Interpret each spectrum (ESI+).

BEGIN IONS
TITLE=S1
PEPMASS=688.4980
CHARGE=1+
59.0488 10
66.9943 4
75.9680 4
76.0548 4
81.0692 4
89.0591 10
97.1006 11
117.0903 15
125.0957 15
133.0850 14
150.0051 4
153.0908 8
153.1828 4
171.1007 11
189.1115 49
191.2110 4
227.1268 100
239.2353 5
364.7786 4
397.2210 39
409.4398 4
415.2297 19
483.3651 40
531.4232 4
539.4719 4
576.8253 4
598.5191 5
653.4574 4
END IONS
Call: Best ion formula, uncertain: C37H70NO10+. tR 11.2 min.
Peak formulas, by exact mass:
59.0488: C3H7O+
97.1006: C7H13+
117.0903: C6H13O2+
125.0957: C8H13O+
153.0908: C9H13O2+
171.1007: C9H15O3+
189.1115: C9H17O4+
227.1268: C12H19O4+
239.2353: C16H31O+
409.4398: C28H57O+
415.2297: C21H35O8+
483.3651: C28H51O6+
531.4232: C30H59O7+ loss of C7H11NO3
653.4574: C37H65O9+ loss of H2O + NH3

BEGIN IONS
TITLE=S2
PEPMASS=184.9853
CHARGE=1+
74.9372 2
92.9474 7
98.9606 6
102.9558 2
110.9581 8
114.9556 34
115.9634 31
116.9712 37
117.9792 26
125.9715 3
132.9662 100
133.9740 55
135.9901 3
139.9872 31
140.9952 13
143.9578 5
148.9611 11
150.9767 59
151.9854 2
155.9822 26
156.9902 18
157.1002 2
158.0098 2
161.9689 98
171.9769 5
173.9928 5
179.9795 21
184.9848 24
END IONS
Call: Reads as inorganic or metal-containing ion. Estimated probability 0.80. tR 11.2 min.

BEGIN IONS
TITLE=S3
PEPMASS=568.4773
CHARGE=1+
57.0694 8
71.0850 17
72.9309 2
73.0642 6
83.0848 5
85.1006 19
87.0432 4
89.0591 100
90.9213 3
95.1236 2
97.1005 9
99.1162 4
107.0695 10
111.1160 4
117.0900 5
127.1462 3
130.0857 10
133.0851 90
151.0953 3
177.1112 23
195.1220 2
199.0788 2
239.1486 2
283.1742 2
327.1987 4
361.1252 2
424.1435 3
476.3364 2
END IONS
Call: Tentatively CCCCCCCCCCCCCCCCOCCOCCOCCOCCOCCOCCOCCO or a related isomer (C30H62O8, [M+NH4]+). Likely class: Organooxygen compounds. Estimated probability 0.67. tR 11.3 min.
Peak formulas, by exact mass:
57.0694: C4H9+
71.0850: C5H11+
73.0642: C4H9O+
83.0848: C6H11+
85.1006: C6H13+
97.1005: C7H13+
107.0695: C4H11O3+
111.1160: C8H15+
117.0900: C6H13O2+
327.1987: C14H31O8+
Possible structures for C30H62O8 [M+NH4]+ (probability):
CCCCCCCCCCCCCCCCOCCOCCOCCOCCOCCOCCOCCO, p=0.67
none of these, p=0.33

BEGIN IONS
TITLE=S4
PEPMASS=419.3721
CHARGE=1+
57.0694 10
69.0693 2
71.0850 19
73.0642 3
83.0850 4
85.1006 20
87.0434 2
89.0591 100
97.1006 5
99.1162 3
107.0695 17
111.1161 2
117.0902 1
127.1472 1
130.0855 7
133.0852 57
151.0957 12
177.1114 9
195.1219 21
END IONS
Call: Likely 2-[2-[2-(2-hexadecoxyethoxy)ethoxy]ethoxy]ethanol, CCCCCCCCCCCCCCCCOCCOCCOCCOCCO or a close isomer (C24H50O5, [M+H]+). Likely class: Organooxygen compounds. Estimated probability 0.75. tR 11.3 min.
Peak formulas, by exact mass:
57.0694: C4H9+
71.0850: C5H11+
85.1006: C6H13+
97.1006: C7H13+
107.0695: C4H11O3+
151.0957: C6H15O4+
195.1219: C8H19O5+
Possible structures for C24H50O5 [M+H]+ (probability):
2-[2-[2-(2-hexadecoxyethoxy)ethoxy]ethoxy]ethanol, CCCCCCCCCCCCCCCCOCCOCCOCCOCCO, p=0.75
none of these, p=0.25

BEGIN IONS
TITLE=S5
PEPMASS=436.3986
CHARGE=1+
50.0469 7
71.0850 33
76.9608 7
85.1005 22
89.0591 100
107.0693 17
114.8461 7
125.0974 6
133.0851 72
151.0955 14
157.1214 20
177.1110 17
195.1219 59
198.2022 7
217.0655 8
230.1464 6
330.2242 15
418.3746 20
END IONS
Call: Tentatively 2-[2-[2-(2-hexadecoxyethoxy)ethoxy]ethoxy]ethanol, CCCCCCCCCCCCCCCCOCCOCCOCCOCCO or a related isomer (C24H50O5, [M+NH4]+). Likely class: Organooxygen compounds. Estimated probability 0.64. tR 11.3 min.
Peak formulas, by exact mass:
71.0850: C5H11+
85.1005: C6H13+
107.0693: C4H11O3+
151.0955: C6H15O4+
157.1214: C9H17O2+
195.1219: C8H19O5+
Possible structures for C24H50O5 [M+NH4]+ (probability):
2-[2-[2-(2-hexadecoxyethoxy)ethoxy]ethoxy]ethanol, CCCCCCCCCCCCCCCCOCCOCCOCCOCCO, p=0.64
none of these, p=0.36

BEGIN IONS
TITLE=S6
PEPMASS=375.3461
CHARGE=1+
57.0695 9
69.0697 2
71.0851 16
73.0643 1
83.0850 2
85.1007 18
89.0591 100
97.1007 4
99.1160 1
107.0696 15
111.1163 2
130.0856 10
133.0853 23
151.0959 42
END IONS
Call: Tentatively 2-[2-(2-hexadecoxyethoxy)ethoxy]ethanol, CCCCCCCCCCCCCCCCOCCOCCOCCO or a related isomer (C22H46O4, [M+H]+). Estimated probability 0.70. tR 11.3 min.
Peak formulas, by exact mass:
57.0695: C4H9+
71.0851: C5H11+
85.1007: C6H13+
107.0696: C4H11O3+
151.0959: C6H15O4+
Possible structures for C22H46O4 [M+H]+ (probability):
2-[2-(2-hexadecoxyethoxy)ethoxy]ethanol, CCCCCCCCCCCCCCCCOCCOCCOCCO, p=0.70
none of these, p=0.30

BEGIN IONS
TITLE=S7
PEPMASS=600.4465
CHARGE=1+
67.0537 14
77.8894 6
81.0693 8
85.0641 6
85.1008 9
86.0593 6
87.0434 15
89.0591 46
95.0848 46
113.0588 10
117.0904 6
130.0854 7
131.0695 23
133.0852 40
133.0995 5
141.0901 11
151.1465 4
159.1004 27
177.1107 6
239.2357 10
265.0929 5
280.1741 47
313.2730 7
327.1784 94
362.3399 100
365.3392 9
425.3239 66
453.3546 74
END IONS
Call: Best ion formula, uncertain: C33H62NO8+. Estimated probability 0.68. tR 11.4 min.
Peak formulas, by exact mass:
67.0537: C5H7+
81.0693: C6H9+
85.0641: C5H9O+
85.1008: C6H13+
86.0593: C4H8NO+
87.0434: C4H7O2+
95.0848: C7H11+
113.0588: C6H9O2+
117.0904: C6H13O2+
130.0854: C6H12NO2+
131.0695: C6H11O3+
141.0901: C8H13O2+
151.1465: C11H19+
159.1004: C8H15O3+
239.2357: C16H31O+
280.1741: C12H26NO6+
313.2730: C19H37O3+
327.1784: C17H27O6+
362.3399: C24H44NO+
365.3392: C24H45O2+
425.3239: C25H45O5+ loss of C8H17NO3
453.3546: C27H49O5+ loss of C6H13NO3

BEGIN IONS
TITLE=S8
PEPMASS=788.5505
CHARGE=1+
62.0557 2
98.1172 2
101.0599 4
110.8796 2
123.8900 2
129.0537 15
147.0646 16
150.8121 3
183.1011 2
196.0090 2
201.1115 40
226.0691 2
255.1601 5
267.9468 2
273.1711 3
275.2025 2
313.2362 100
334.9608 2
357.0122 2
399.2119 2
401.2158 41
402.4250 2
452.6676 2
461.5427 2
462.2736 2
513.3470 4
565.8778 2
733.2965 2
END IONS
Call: Likely formula C42H74O12 ([M+NH4]+, ion C42H78NO12+). Estimated probability 0.75. tR 11.6 min.
Peak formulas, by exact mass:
129.0537: C6H9O3+
147.0646: C6H11O4+
201.1115: C10H17O4+
313.2362: C18H33O4+
401.2158: C20H33O8+

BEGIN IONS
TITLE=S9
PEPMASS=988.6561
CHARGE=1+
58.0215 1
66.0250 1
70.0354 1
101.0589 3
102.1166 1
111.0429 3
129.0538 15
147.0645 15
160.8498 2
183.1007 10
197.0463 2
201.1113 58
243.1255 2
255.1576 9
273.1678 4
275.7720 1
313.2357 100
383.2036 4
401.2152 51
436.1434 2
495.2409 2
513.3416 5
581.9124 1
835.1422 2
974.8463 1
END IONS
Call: Best ion formula, uncertain: C52H94NO16+. Estimated probability 0.64. tR 11.7 min.
Peak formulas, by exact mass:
129.0538: C6H9O3+
147.0645: C6H11O4+
183.1007: C10H15O3+
201.1113: C10H17O4+
255.1576: C14H23O4+
273.1678: C14H25O5+
313.2357: C18H33O4+
383.2036: C20H31O7+
401.2152: C20H33O8+

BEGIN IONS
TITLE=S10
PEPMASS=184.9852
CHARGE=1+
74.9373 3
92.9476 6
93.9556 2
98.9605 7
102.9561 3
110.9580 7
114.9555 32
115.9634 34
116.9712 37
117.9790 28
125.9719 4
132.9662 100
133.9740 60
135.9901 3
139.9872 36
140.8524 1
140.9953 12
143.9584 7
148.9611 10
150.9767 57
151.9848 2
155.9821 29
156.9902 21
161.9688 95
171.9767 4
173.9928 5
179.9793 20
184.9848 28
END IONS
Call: Reads as inorganic or metal-containing ion. Estimated probability 0.80. tR 11.8 min.

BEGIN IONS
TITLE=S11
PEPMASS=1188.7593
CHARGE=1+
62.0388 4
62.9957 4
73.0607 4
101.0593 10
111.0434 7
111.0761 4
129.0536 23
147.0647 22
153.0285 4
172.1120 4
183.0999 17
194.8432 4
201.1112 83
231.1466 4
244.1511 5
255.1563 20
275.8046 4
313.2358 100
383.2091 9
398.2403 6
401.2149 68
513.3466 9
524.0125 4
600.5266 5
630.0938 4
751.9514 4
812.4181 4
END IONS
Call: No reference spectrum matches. No confident formula. Small ions: 147.0647 C6H11O4+, 129.0536 C6H9O3+, 111.0434 C6H7O2+, 101.0593 C5H9O2+. tR 11.8 min.

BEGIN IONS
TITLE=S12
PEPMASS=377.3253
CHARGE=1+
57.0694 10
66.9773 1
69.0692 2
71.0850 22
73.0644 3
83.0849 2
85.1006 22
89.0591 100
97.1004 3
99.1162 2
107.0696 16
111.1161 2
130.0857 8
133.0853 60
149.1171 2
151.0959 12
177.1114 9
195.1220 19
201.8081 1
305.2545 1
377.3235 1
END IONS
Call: Tentatively 2-[2-[2-(2-tridecoxyethoxy)ethoxy]ethoxy]ethanol, CCCCCCCCCCCCCOCCOCCOCCOCCO or a related isomer (C21H44O5, [M+H]+). Likely class: Organooxygen compounds. Estimated probability 0.58. tR 11.9 min.
Peak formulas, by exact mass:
57.0694: C4H9+
71.0850: C5H11+
85.1006: C6H13+
107.0696: C4H11O3+
151.0959: C6H15O4+
195.1220: C8H19O5+ loss of C13H26
377.3235: C21H45O5+ (precursor)
Possible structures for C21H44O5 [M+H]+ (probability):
2-[2-[2-(2-tridecoxyethoxy)ethoxy]ethoxy]ethanol, CCCCCCCCCCCCCOCCOCCOCCOCCO, p=0.58
none of these, p=0.42

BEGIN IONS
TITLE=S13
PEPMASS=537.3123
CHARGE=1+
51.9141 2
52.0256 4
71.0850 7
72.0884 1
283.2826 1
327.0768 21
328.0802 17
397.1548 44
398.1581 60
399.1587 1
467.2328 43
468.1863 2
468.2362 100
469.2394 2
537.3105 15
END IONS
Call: Best ion formula, uncertain: C33H46O4P+. Much of the strong signal is not assigned to this ion. tR 11.9 min.

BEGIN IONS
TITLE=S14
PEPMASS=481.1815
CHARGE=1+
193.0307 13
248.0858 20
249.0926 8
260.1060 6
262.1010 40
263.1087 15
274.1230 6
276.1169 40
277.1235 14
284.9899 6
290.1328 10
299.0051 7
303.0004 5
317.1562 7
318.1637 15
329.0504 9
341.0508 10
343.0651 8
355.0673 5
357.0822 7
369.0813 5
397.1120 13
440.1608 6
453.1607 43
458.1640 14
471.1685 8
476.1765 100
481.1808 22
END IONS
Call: Reads as metal adduct ion. Estimated probability 0.51. tR 11.9 min.

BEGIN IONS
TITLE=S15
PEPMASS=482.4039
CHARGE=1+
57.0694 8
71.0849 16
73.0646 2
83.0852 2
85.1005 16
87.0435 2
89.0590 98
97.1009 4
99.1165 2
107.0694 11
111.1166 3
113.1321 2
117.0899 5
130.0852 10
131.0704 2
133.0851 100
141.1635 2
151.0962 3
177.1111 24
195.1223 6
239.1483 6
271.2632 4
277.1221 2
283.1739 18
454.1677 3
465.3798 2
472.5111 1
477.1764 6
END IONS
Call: Likely formula C25H52O7 ([M+NH4]+, ion C25H56NO7+). Likely class: Organooxygen compounds. Estimated probability 0.86. tR 12.1 min.
Peak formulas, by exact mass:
57.0694: C4H9+
71.0849: C5H11+
85.1005: C6H13+
97.1009: C7H13+
107.0694: C4H11O3+
117.0899: C6H13O2+
195.1223: C8H19O5+
239.1483: C10H23O6+
283.1739: C12H27O7+ loss of C13H29N
Possible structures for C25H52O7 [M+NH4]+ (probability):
CCCCCCCCCCCCCOCCOCCOCCOCCOCCOCCO, p=0.14
CCCCCCCCCCCC(C)OCCOCCOCCOCCOCCOCCO (in silico), p=0.08
none of these, p=0.78

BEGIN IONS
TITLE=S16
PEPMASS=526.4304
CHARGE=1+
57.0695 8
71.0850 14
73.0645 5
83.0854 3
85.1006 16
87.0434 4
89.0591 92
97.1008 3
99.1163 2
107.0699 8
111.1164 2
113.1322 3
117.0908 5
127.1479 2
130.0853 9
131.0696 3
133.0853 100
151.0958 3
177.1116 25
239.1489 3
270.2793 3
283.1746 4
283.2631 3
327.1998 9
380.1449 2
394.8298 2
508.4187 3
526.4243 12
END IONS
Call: Tentatively CCCCCCCCCCCCCOCCOCCOCCOCCOCCOCCOCCO or a related isomer (C27H56O8, [M+NH4]+). Likely class: Organooxygen compounds. Estimated probability 0.52. tR 12.2 min.
Peak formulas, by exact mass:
57.0695: C4H9+
71.0850: C5H11+
73.0645: C4H9O+
85.1006: C6H13+
107.0699: C4H11O3+
117.0908: C6H13O2+
327.1998: C14H31O8+ loss of C13H29N
526.4243: C27H60NO8+ (precursor)
Possible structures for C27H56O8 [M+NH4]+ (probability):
CCCCCCCCCCCCCOCCOCCOCCOCCOCCOCCOCCO, p=0.39
CC(C)CCCCCCCCCCOCCOCCOCCOCCOCCOCCOCCO, p=0.04
none of these, p=0.57

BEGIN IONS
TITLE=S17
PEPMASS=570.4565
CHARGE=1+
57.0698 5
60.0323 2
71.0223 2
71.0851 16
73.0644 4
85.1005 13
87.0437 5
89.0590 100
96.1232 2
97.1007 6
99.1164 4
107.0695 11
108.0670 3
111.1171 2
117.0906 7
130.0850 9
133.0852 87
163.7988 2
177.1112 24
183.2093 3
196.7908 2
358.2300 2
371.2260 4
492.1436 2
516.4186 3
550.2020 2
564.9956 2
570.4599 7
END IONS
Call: Tentatively CCCCCCCCCCCCCOCCOCCOCCOCCOCCOCCOCCOCCO or a related isomer (C29H60O9, [M+NH4]+). Likely class: Organooxygen compounds. Estimated probability 0.52. tR 12.3 min.
Peak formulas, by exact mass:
57.0698: C4H9+
71.0851: C5H11+
73.0644: C4H9O+
85.1005: C6H13+
87.0437: C4H7O2+
89.0590: C4H9O2+
97.1007: C7H13+
107.0695: C4H11O3+
117.0906: C6H13O2+
177.1112: C8H17O4+
371.2260: C16H35O9+ loss of C13H29N
570.4599: C29H64NO9+ (precursor)
Possible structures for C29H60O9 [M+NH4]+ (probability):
CCCCCCCCCCCCCOCCOCCOCCOCCOCCOCCOCCOCCO, p=0.23
CC(C)CCCCCCCCCCOCCOCCOCCOCCOCCOCCOCCOCCO, p=0.10
none of these, p=0.67

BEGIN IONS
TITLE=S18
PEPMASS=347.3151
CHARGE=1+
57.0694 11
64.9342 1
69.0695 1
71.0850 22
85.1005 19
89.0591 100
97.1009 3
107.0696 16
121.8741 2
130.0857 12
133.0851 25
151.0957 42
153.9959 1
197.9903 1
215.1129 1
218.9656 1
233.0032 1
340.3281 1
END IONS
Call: Likely 2-[2-(2-tetradecoxyethoxy)ethoxy]ethanol, CCCCCCCCCCCCCCOCCOCCOCCO or a close isomer (C20H42O4, [M+H]+). Likely class: Organooxygen compounds. Estimated probability 0.71. tR 12.5 min.
Peak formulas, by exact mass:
57.0694: C4H9+
71.0850: C5H11+
85.1005: C6H13+
107.0696: C4H11O3+
151.0957: C6H15O4+ loss of C14H28
Possible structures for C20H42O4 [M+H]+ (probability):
2-[2-(2-tetradecoxyethoxy)ethoxy]ethanol, CCCCCCCCCCCCCCOCCOCCOCCO, p=0.71
none of these, p=0.29

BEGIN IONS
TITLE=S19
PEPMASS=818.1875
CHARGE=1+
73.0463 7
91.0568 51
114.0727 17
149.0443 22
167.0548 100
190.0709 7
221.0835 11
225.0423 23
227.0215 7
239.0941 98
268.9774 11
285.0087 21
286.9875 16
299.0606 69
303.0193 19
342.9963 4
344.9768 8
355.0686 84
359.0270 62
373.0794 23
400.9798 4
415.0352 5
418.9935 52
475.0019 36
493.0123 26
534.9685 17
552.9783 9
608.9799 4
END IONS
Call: Reads as siloxane background ion. Estimated probability 0.95. tR 12.7 min.

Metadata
MS platform: LTQ Orbitrap Elite
Run type: blank
Method: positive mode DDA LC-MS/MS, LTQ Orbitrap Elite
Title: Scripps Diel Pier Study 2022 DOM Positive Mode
